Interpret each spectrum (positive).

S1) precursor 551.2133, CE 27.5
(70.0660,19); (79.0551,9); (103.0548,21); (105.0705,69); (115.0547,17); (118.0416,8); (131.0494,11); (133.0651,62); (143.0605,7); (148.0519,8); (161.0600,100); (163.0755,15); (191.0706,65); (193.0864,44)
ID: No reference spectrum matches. Formula: undetermined. Small ions: 143.0605 C9H7N2+, 115.0547 C9H7+, 105.0705 C8H9+, 103.0548 C8H7+.

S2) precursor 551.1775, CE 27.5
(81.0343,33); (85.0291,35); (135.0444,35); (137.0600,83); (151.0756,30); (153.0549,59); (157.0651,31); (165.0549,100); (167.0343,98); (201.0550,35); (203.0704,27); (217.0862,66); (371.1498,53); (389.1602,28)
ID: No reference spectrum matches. Candidate ion formulas, none certain: C26H31O13+, score 0.61. Under C26H31O13+: peaks explained: 389.1602 C21H25O7+, 371.1498 C21H23O6+, 217.0862 C13H13O3+, 203.0704 C12H11O3+, 201.0550 C12H9O3+, 167.0343 C8H7O4+, 165.0549 C9H9O3+, 157.0651 C11H9O+, 153.0549 C8H9O3+, 151.0756 C9H11O2+, 137.0600 C8H9O2+, 135.0444 C8H7O2+, 85.0291 C4H5O2+, 81.0343 C5H5O+.

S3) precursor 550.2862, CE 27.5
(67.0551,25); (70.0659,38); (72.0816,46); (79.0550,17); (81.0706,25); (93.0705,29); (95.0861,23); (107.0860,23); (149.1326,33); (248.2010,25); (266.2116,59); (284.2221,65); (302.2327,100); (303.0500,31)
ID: Tentative composition C25H44NO12+. (p = 0.83).
Annotated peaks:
67.0551 C5H7+
70.0659 C4H8N+
72.0816 C4H10N+
79.0550 C6H7+
81.0706 C6H9+
93.0705 C7H9+
95.0861 C7H11+
107.0860 C8H11+
149.1326 C11H17+
248.2010 C16H26NO+
266.2116 C16H28NO2+
284.2221 C16H30NO3+
302.2327 C16H32NO4+

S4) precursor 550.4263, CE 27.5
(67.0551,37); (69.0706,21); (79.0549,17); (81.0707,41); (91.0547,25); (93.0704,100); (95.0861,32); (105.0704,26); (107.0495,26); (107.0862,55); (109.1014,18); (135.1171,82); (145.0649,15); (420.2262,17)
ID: Tentative composition C36H56NO3+. (p = 0.80).
Annotated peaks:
67.0551 C5H7+
69.0706 C5H9+
79.0549 C6H7+
81.0707 C6H9+
91.0547 C7H7+
93.0704 C7H9+
95.0861 C7H11+
105.0704 C8H9+
107.0495 C7H7O+
107.0862 C8H11+
109.1014 C8H13+
135.1171 C10H15+
145.0649 C10H9O+

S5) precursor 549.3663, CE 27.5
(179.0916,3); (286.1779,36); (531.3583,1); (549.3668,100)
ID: Tentative composition C32H50N2NaO4+. (p = 0.60).
Annotated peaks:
286.1779 C16H25NNaO2+
549.3668 C32H50N2NaO4+ (precursor)

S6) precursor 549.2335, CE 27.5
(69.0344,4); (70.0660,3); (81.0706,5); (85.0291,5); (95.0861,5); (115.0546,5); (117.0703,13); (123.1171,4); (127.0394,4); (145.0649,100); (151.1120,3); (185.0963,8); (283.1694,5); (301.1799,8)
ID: Likely formula C28H36O11 ([M+H]+, ion C28H37O11+). (p = 0.73).
Annotated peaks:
81.0706 C6H9+
85.0291 C4H5O2+
95.0861 C7H11+
115.0546 C9H7+
117.0703 C9H9+
127.0394 C6H7O3+
145.0649 C10H9O+
185.0963 C13H13O+
283.1694 C19H23O2+
301.1799 C19H25O3+

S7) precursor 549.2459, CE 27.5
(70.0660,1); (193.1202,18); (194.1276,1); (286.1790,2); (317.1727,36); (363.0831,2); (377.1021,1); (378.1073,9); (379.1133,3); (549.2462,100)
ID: Likely formula C30H38O8 ([M+Na]+, ion C30H38NaO8+). (p = 0.77).
Ranked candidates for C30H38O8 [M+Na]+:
COc1cc(C2OCC3C(c4ccc5c(c4)OCO5)OCC23)ccc1OCC=C(C)CCC(O)C(C)(C)O (in silico): 0.13
other: 0.87
Annotated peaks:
193.1202 C10H18NaO2+
317.1727 C17H26NaO4+
378.1073 C20H19NaO6+•
549.2462 C30H38NaO8+ (precursor)

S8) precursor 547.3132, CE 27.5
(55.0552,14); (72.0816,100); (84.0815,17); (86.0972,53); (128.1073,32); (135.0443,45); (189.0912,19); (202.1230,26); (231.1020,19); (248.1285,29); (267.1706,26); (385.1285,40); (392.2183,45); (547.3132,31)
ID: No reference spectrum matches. Formula: undetermined. Small ions: 128.1073 C7H14NO+, 86.0972 C5H12N+, 84.0815 C5H10N+.

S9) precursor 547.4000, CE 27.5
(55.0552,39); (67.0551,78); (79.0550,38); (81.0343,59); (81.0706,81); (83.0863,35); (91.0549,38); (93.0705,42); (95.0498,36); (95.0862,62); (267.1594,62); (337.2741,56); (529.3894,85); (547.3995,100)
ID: Tentative composition C33H55O6+. (p = 0.85).
Annotated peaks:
55.0552 C4H7+
67.0551 C5H7+
79.0550 C6H7+
81.0343 C5H5O+
81.0706 C6H9+
83.0863 C6H11+
91.0549 C7H7+
93.0705 C7H9+
95.0498 C6H7O+
95.0862 C7H11+
267.1594 C15H23O4+
337.2741 C21H37O3+
529.3894 C33H53O5+ (H2O lost)
547.3995 C33H55O6+ (precursor)

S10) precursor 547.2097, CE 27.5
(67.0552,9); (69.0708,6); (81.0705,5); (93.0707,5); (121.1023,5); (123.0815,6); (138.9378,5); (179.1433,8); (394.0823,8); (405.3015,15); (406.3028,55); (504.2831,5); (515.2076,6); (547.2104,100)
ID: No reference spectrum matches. Formula: undetermined. Small ions: 93.0707 C7H9+, 81.0705 C6H9+.

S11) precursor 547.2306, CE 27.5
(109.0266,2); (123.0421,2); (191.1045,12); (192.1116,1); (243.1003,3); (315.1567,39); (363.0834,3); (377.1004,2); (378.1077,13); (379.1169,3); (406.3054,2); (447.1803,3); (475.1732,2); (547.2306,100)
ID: Tentative composition C30H36NaO8+. (p = 0.60).
Annotated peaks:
109.0266 C4H6NaO2+
123.0421 C5H8NaO2+
191.1045 C10H16NaO2+
243.1003 C13H16NaO3+
315.1567 C17H24NaO4+
377.1004 C20H18NaO6+
378.1077 C20H19NaO6+•
379.1169 C20H20NaO6+
475.1732 C26H28NaO7+ (C4H8O lost)
547.2306 C30H36NaO8+ (precursor)

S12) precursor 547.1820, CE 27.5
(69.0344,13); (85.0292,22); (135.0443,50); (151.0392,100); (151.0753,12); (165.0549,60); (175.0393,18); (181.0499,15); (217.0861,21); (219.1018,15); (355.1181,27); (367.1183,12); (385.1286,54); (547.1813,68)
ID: Tentative composition C27H31O12+. (p = 0.86).
Annotated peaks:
69.0344 C4H5O+
85.0292 C4H5O2+
135.0443 C8H7O2+
151.0392 C8H7O3+
151.0753 C9H11O2+
165.0549 C9H9O3+
175.0393 C10H7O3+
181.0499 C9H9O4+
217.0861 C13H13O3+
219.1018 C13H15O3+
355.1181 C20H19O6+
367.1183 C21H19O6+
385.1286 C21H21O7+
547.1813 C27H31O12+ (precursor)

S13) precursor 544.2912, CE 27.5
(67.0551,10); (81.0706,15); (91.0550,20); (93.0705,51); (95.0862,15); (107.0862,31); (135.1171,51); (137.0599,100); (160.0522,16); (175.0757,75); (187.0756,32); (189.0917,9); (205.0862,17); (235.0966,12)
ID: Tentative composition C30H42NO8+. (p = 0.59).
Annotated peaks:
67.0551 C5H7+
81.0706 C6H9+
91.0550 C7H7+
93.0705 C7H9+
95.0862 C7H11+
107.0862 C8H11+
135.1171 C10H15+
137.0599 C8H9O2+
160.0522 C10H8O2+•
175.0757 C11H11O2+
187.0756 C12H11O2+
189.0917 C12H13O2+
205.0862 C12H13O3+
235.0966 C13H15O4+

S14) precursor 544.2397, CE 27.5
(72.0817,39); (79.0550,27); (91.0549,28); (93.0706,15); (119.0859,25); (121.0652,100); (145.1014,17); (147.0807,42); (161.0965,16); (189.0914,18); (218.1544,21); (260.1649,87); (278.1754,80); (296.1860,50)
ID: Tentative composition C25H38NO12+. (p = 0.83).
Annotated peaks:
79.0550 C6H7+
91.0549 C7H7+
93.0706 C7H9+
119.0859 C9H11+
121.0652 C8H9O+
145.1014 C11H13+
147.0807 C10H11O+
161.0965 C11H13O+
189.0914 C12H13O2+
218.1544 C14H20NO+
260.1649 C16H22NO2+
278.1754 C16H24NO3+
296.1860 C16H26NO4+

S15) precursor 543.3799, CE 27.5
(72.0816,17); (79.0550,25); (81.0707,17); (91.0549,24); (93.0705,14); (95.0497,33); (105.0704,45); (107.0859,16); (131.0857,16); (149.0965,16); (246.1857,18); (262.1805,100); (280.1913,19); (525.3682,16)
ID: Tentative composition C32H51N2O5+. (p = 0.89).
Annotated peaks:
72.0816 C4H10N+
79.0550 C6H7+
81.0707 C6H9+
91.0549 C7H7+
93.0705 C7H9+
95.0497 C6H7O+
105.0704 C8H9+
107.0859 C8H11+
131.0857 C10H11+
149.0965 C10H13O+
246.1857 C16H24NO+
262.1805 C16H24NO2+
280.1913 C16H26NO3+
525.3682 C32H49N2O4+ (H2O lost)

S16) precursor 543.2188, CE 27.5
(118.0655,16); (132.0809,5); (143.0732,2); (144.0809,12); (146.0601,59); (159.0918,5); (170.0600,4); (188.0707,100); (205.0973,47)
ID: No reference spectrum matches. Candidate ion formulas, none certain: C24H35N2O12+, score 0.71. Under C24H35N2O12+: assigned ions: 205.0973 C11H13N2O2+, 188.0707 C11H10NO2+, 159.0918 C10H11N2+, 146.0601 C9H8NO+, 144.0809 C10H10N+, 132.0809 C9H10N+, 118.0655 C8H8N+.

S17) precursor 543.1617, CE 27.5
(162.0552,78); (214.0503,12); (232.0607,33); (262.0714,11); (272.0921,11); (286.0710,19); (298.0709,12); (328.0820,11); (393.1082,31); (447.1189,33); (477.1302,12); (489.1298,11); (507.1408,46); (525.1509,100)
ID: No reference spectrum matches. Candidate ion formulas, none certain: C26H27N2O11+, score 0.74. The first would be C26H26N2O11 as [M+H]+. Under C26H27N2O11+: assigned ions: 525.1509 C26H25N2O10+, 507.1408 C26H23N2O9+, 489.1298 C26H21N2O8+, 477.1302 C25H21N2O8+, 447.1189 C24H19N2O7+, 393.1082 C21H17N2O6+, 328.0820 C17H14NO6+, 298.0709 C16H12NO5+, 286.0710 C15H12NO5+, 272.0921 C15H14NO4+, 262.0714 C13H12NO5+, 232.0607 C12H10NO4+, 214.0503 C12H8NO3+, 162.0552 C9H8NO2+. Neutral losses: H2O to 525.1509, 2 H2O to 507.1408, 3 H2O to 489.1298.

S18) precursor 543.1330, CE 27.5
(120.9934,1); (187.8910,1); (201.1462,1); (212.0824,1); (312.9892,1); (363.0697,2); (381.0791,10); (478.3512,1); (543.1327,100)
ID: Tentative composition C21H28NaO15+. (p = 0.82).
Annotated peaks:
363.0697 C15H16NaO9+
381.0791 C15H18NaO10+
543.1327 C21H28NaO15+ (precursor)

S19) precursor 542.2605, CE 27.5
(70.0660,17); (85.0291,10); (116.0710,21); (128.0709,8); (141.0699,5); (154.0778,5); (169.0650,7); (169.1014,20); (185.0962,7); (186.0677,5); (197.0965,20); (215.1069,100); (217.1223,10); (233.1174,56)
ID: Tentative composition C26H40NO11+. (p = 0.82).
Annotated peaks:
85.0291 C4H5O2+
141.0699 C11H9+
169.0650 C12H9O+
169.1014 C13H13+
185.0962 C13H13O+
197.0965 C14H13O+
215.1069 C14H15O2+
217.1223 C14H17O2+
233.1174 C14H17O3+

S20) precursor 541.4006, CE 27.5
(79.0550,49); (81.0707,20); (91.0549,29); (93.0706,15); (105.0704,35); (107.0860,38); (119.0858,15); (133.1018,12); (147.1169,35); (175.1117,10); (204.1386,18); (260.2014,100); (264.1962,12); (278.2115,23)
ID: Tentative composition C33H53N2O4+. (p = 0.59).
Annotated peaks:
79.0550 C6H7+
81.0707 C6H9+
91.0549 C7H7+
93.0706 C7H9+
105.0704 C8H9+
107.0860 C8H11+
119.0858 C9H11+
133.1018 C10H13+
147.1169 C11H15+
175.1117 C12H15O+
204.1386 C13H18NO+
260.2014 C17H26NO+
264.1962 C16H26NO2+
278.2115 C17H28NO2+

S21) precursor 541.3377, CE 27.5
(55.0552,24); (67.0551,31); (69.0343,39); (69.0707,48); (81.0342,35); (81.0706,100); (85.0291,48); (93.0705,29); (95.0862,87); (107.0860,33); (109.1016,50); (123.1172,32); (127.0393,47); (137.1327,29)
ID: Likely formula C29H48O9 ([M+H]+, ion C29H49O9+). (p = 0.87).
Annotated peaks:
55.0552 C4H7+
67.0551 C5H7+
69.0343 C4H5O+
69.0707 C5H9+
81.0342 C5H5O+
81.0706 C6H9+
85.0291 C4H5O2+
93.0705 C7H9+
95.0862 C7H11+
107.0860 C8H11+
109.1016 C8H13+
123.1172 C9H15+
127.0393 C6H7O3+
137.1327 C10H17+

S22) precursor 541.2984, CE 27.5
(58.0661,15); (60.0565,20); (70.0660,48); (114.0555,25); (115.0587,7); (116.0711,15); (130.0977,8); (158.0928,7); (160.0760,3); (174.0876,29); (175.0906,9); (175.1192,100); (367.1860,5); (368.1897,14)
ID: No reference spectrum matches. Formula: undetermined. Small ions: 174.0876 C6H12N3O3+, 158.0928 C6H12N3O2+, 130.0977 C5H12N3O+, 116.0711 C5H10NO2+, 114.0555 C5H8NO2+.

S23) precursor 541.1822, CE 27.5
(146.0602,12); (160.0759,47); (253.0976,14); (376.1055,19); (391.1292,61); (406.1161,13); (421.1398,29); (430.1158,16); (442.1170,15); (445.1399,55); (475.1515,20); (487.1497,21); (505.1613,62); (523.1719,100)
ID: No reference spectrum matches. Candidate ion formulas, none certain: C27H29N2O10+, score 0.80. The first would be C27H28N2O10 as [M+H]+. Under C27H29N2O10+: peaks explained: 523.1719 C27H27N2O9+, 505.1613 C27H25N2O8+, 487.1497 C27H23N2O7+, 475.1515 C26H23N2O7+, 445.1399 C25H21N2O6+, 430.1158 C21H20NO9+, 421.1398 C23H21N2O6+, 391.1292 C22H19N2O5+, 253.0976 C15H13N2O2+, 160.0759 C10H10NO+, 146.0602 C9H8NO+. Neutral losses: H2O to 523.1719, 2 H2O to 505.1613.

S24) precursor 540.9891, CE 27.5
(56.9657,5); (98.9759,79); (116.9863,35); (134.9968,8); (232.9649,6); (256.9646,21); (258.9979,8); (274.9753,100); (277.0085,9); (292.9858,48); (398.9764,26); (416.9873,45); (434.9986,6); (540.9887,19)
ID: Likely inorganic or metal-containing ion. (p = 0.80).

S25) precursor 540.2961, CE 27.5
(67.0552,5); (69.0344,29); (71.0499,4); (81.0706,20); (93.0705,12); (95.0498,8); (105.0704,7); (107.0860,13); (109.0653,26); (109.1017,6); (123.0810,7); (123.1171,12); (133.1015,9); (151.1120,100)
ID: Tentative composition C31H42NO7+. (p = 0.79).
Annotated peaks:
67.0552 C5H7+
69.0344 C4H5O+
71.0499 C4H7O+
81.0706 C6H9+
93.0705 C7H9+
95.0498 C6H7O+
105.0704 C8H9+
107.0860 C8H11+
109.0653 C7H9O+
109.1017 C8H13+
123.0810 C8H11O+
123.1171 C9H15+
133.1015 C10H13+
151.1120 C10H15O+

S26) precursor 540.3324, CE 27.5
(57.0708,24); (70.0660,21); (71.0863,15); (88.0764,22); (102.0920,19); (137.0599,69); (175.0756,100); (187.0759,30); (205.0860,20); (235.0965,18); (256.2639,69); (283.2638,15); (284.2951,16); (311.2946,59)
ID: Tentative composition C32H46NO6+. (p = 0.59).
Annotated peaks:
57.0708 C4H9+
70.0660 C4H8N+
71.0863 C5H11+
88.0764 C4H10NO+
102.0920 C5H12NO+
137.0599 C8H9O2+
175.0756 C11H11O2+
187.0759 C12H11O2+
205.0860 C12H13O3+
235.0965 C13H15O4+
256.2639 C16H34NO+
283.2638 C18H35O2+
284.2951 C18H38NO+
311.2946 C20H39O2+

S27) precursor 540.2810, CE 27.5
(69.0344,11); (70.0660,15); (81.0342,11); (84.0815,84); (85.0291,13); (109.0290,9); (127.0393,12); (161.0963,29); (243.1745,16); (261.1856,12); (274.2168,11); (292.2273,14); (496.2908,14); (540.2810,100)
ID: Tentative composition C27H42NO10+. (p = 0.59).
Annotated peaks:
69.0344 C4H5O+
70.0660 C4H8N+
81.0342 C5H5O+
84.0815 C5H10N+
85.0291 C4H5O2+
109.0290 C6H5O2+
127.0393 C6H7O3+
161.0963 C11H13O+
243.1745 C17H23O+
261.1856 C17H25O2+
274.2168 C18H28NO+
292.2273 C18H30NO2+
496.2908 C26H42NO8+ (CO2 lost)
540.2810 C27H42NO10+ (precursor)

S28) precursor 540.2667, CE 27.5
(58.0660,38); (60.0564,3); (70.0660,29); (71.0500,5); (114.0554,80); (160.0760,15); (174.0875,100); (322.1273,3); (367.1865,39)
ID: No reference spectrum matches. Candidate ion formulas, none certain: C24H38N5O9+, score 0.10. Small ions: 174.0875 C6H12N3O3+, 114.0554 C5H8NO2+.

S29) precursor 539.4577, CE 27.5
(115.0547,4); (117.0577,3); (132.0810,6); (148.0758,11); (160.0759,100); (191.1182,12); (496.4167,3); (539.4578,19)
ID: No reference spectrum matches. Candidate ion formulas, none certain: C35H59N2O2+, score 0.83. The first would be C35H58N2O2 as [M+H]+. Under C35H59N2O2+: fragments: 191.1182 C11H15N2O+, 160.0759 C10H10NO+, 148.0758 C9H10NO+, 132.0810 C9H10N+.

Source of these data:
Study organism: Zanthoxylum armatum
Mass spectrometer: Q Exactive
Dataset: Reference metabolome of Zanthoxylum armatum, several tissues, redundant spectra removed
